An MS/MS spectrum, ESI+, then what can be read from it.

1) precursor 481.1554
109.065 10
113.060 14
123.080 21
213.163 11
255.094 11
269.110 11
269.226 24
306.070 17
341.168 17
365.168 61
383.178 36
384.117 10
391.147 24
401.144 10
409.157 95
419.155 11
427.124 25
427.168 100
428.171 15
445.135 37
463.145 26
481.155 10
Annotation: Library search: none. Tentative formulas, best first: C23H30ClN2O5S+ 0.17. Precursor loses H2O to 463.145, 2 H2O to 445.135, 3 H2O to 427.124, H3PO4 to 383.178. Small ions: 123.080 C8H11O+, 113.060 C6H9O2+, 109.065 C7H9O+. Eluted at 374 s.

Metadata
Organism or sample type: Streptomyces sp.
Acquired on: Q Exactive
Medium: ISP-2 agar
Method: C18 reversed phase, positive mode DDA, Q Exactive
Material: culture extract
Extract: methanol
Time: 14 days
Dataset: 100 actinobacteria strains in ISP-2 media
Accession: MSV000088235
